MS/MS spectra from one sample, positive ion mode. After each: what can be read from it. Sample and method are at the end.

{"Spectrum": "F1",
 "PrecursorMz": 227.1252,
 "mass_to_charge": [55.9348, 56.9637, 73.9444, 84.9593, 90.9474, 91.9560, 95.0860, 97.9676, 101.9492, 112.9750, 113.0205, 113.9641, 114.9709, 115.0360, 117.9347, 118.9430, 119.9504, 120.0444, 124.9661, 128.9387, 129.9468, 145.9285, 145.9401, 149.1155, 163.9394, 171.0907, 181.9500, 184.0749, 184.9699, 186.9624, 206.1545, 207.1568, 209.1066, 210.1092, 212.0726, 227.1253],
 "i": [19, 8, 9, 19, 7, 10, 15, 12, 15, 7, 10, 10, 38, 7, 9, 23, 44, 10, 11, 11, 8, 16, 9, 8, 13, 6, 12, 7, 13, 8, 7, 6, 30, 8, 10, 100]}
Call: Tentative composition C10H20NaO4+. The call may need more than this one scan. Some main peaks are unassigned, so the spectrum may be mixed. Elutes at 515 s.

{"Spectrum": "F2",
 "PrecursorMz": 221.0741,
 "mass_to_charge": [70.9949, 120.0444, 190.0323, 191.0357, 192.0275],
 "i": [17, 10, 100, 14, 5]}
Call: [M+H]+ of C11H12N2OS; a weak lead is 4-[4-(methylaminomethyl)-1,3-thiazol-2-yl]phenol, CNCc1csc(-c2ccc(O)cc2)n1 or something close to it. Estimated probability 0.51. Elutes at 518 s.
Possible structures for C11H12N2OS [M+H]+ (probability): 4-[4-(methylaminomethyl)-1,3-thiazol-2-yl]phenol, CNCc1csc(-c2ccc(O)cc2)n1, p=0.36 | other, p=0.64
Peak formulas, by exact mass: 120.0444 C7H6NO+ loss of C4H7NS | 70.9949 C3H3S+ loss of C8H10N2O

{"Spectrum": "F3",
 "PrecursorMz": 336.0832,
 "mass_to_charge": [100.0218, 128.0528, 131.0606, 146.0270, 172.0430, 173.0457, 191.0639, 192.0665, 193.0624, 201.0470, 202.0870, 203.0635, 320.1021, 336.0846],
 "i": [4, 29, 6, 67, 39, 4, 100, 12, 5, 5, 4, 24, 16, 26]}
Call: Small ions: 131.0606 C8H7N2+. Tentative formulas, best first: C15H18N3O2S2+ (69% of fragment height). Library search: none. Elutes at 530 s.

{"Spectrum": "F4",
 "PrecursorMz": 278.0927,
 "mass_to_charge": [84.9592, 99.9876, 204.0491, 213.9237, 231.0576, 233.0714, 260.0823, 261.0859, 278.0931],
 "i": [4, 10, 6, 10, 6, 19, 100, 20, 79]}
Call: Losses from the precursor: H2O to 260.0823, CH3NO to 233.0714. Tentative formulas, best first: C16H12N3O2+ (31% of fragment height). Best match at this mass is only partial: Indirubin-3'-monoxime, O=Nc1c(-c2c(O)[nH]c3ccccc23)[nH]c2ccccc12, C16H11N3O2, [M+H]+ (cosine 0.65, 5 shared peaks). Elutes at 554 s.

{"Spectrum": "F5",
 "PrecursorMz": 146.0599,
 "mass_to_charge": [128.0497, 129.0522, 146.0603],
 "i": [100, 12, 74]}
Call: The ion is C9H8NO+. A better scan would help confirm this. Estimated probability 0.98. Elutes at 571 s.
Peak formulas, by exact mass: 146.0603 C9H8NO+ (precursor) | 128.0497 C9H6N+ loss of H2O

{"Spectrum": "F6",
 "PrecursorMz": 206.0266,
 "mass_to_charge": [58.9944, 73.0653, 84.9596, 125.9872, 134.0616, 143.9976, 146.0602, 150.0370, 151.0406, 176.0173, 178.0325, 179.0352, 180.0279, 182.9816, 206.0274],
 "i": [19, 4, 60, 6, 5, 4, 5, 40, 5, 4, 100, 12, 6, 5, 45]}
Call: Ion C10H8NO2S+, likely [M+H]+ of C10H7NO2S; structure open. Estimated probability 0.80. Elutes at 577 s.
Possible structures for C10H7NO2S [M+H]+ (probability): O=Cc1csc(-c2ccccc2O)n1, p=0.11 | 2-(2-hydroxyphenyl)-1,3-thiazole-5-carbaldehyde, O=Cc1cnc(-c2ccccc2O)s1, p=0.09 | other, p=0.80
Peak formulas, by exact mass: 206.0274 C10H8NO2S+ (precursor) | 178.0325 C9H8NOS+ loss of CO | 176.0173 C9H6NOS+ loss of CH2O | 150.0370 C8H8NS+ loss of C2O2 | 146.0602 C9H8NO+ loss of COS | 58.9944 C2H3S+ loss of C8H5NO2

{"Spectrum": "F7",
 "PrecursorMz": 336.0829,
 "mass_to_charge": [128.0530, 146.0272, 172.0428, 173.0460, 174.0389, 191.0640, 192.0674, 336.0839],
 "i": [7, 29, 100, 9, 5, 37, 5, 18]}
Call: Tentative composition C15H18N3O2S2+. Estimated probability 0.51. Elutes at 591 s.
Peak formulas, by exact mass: 336.0839 C15H18N3O2S2+ (precursor) | 191.0640 C10H11N2S+ loss of C5H7NO2S | 172.0428 C7H10NO2S+ loss of C8H8N2S | 146.0272 C5H8NO2S+ loss of C10H10N2S | 128.0530 C6H10NS+

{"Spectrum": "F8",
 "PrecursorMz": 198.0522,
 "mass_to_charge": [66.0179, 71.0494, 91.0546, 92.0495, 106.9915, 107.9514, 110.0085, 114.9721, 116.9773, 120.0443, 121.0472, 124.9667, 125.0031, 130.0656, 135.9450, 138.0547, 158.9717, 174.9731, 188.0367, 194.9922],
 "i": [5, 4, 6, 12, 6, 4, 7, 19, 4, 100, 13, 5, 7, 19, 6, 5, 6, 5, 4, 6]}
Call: Ion C10H9NNaO2+, likely [M+Na]+ of C10H9NO2; structure open. A better scan would help confirm this. Estimated probability 0.90. Elutes at 594 s.
Peak formulas, by exact mass: 138.0547 C7H8NO2+ loss of C3HNa | 130.0656 C9H8N+ loss of CHNaO2 | 120.0443 C7H6NO+ loss of C3H3NaO | 92.0495 C6H6N+ loss of C4H3NaO2 | 91.0546 C7H7+ loss of C3H2NNaO2 | 71.0494 C4H7O+ loss of C6H2NNaO

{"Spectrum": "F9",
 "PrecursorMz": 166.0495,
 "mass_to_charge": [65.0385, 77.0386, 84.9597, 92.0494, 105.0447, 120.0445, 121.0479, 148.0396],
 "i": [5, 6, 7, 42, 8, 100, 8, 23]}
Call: [M+H]+ of C8H7NO3; best candidate, uncertain: Formylanthranilic acid, O=CNc1ccccc1C(=O)O. Estimated probability 0.53. Elutes at 613 s.
Possible structures for C8H7NO3 [M+H]+ (probability): Formylanthranilic acid, O=CNc1ccccc1C(=O)O, p=0.53 | 2-hydroxy-1,2-dihydro-3,1-benzoxazin-4-one, O=C1OC(O)Nc2ccccc21, p=0.03 | other, p=0.44
Peak formulas, by exact mass: 148.0396 C8H6NO2+ loss of H2O | 120.0445 C7H6NO+ loss of CH2O2 | 92.0494 C6H6N+ loss of C2H2O3 | 77.0386 C6H5+ loss of C2H3NO3 | 65.0385 C5H5+ loss of C3H3NO3

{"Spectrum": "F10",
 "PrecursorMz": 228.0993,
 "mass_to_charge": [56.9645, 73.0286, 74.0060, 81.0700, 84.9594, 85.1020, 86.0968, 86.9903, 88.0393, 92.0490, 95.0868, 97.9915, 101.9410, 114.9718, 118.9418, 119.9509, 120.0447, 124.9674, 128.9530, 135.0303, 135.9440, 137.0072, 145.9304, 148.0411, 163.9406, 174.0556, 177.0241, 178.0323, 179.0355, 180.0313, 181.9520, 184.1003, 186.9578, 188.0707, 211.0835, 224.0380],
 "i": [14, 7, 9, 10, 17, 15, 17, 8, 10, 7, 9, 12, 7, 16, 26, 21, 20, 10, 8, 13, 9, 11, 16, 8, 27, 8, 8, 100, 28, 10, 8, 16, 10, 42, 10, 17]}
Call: Small ions: 92.0490 C6H6N+, 88.0393 C3H6NO2+, 86.0968 C5H12N+, 81.0700 C6H9+, 73.0286 C3H5O2+. Commonly read as 86.0968 (leucine or isoleucine immonium), though other structures fit. Formula: undetermined. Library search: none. Elutes at 625 s.

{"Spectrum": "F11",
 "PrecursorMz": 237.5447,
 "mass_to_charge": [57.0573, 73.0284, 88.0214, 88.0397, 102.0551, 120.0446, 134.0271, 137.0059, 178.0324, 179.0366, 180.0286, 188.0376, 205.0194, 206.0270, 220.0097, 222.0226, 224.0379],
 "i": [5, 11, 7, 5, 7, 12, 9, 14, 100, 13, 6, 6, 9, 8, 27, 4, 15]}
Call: Formula: undetermined. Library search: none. Elutes at 632 s.

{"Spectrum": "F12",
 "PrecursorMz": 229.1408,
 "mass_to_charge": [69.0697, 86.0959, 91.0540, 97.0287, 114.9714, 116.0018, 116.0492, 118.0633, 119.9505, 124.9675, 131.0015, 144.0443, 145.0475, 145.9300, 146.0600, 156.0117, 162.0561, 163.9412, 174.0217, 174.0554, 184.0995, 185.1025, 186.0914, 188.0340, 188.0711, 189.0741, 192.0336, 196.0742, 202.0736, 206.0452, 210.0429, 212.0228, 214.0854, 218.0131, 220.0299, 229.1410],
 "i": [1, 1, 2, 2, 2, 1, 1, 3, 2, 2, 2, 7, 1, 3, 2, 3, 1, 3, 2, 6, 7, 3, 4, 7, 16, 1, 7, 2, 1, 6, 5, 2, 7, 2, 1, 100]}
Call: The ion is C10H22NaO4+. This ion alone may not settle the call. Elutes at 652 s.

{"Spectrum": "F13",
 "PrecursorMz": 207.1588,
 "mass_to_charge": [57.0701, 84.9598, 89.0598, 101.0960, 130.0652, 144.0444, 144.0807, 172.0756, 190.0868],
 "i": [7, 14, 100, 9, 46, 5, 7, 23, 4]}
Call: [M+H]+ of C10H22O4, probably Triethylene glycol monobutyl ether, CCCCOCCOCCOCCO. Estimated probability 0.73. Elutes at 656 s.
Possible structures for C10H22O4 [M+H]+ (probability): Triethylene glycol monobutyl ether, CCCCOCCOCCOCCO, p=0.73 | other, p=0.27
Peak formulas, by exact mass: 101.0960 C6H13O+ from *CCOCCCC | 89.0598 C4H9O2+ from *CCOCCO | 57.0701 C4H9+ from *CCCC

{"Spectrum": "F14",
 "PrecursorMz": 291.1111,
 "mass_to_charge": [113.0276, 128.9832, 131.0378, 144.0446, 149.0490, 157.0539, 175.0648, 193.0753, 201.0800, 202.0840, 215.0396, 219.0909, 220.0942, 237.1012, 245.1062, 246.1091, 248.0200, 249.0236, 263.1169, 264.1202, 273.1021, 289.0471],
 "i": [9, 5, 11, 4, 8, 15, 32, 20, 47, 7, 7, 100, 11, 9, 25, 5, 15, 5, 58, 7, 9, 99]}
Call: Reads as calcium adduct ion (CaC11H23O6+). Estimated probability 0.53. Elutes at 656 s.

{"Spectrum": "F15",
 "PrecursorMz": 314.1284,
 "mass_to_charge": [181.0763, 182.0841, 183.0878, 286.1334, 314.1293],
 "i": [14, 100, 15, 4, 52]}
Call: [M+H]+ of C20H15N3O; best candidate, uncertain: 3-(9H-pyrido[3,4-b]indol-1-ylmethyl)-1,3-dihydroindol-2-one, O=C1Nc2ccccc2C1Cc1nccc2c1[nH]c1ccccc12. Estimated probability 0.66. Elutes at 663 s.
Possible structures for C20H15N3O [M+H]+ (probability): 3-(9H-pyrido[3,4-b]indol-1-ylmethyl)-1,3-dihydroindol-2-one, O=C1Nc2ccccc2C1Cc1nccc2c1[nH]c1ccccc12, p=0.66 | other, p=0.34
Peak formulas, by exact mass: 314.1293 C20H16N3O+ (precursor) | 286.1334 C19H16N3+ loss of CO | 182.0841 C12H10N2+• | 181.0763 C12H9N2+ loss of C8H7NO

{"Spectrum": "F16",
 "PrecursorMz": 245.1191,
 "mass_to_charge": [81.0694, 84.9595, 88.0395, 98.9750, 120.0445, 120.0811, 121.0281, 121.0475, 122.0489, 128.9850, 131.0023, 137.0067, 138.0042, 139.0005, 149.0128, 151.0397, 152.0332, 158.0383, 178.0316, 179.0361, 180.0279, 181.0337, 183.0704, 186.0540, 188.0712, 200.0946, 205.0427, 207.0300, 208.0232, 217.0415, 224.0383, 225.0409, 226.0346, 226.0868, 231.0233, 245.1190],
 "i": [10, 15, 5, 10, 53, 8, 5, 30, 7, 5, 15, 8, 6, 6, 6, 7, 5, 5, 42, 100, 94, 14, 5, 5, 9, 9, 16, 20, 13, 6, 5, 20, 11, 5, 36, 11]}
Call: Small ions: 81.0694 C6H9+. Formula: undetermined. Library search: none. Elutes at 670 s.

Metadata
Source: Pseudomonas aeruginosa
MS platform: maXis
Preparation in this study: Cultures grown in DMBgly, KsB, MM9 or R4 media; extracts analysed by LC-MS/MS on a maXis qTOF.
Study design: Paired omics dataset of Pseudomonas, Streptomyces and Nocardia strains grown in different media, with medium controls and blanks. Metabolites were profiled by LC-MS for molecular networking.
Medium: DMBgly
Strain: TUEPA
Data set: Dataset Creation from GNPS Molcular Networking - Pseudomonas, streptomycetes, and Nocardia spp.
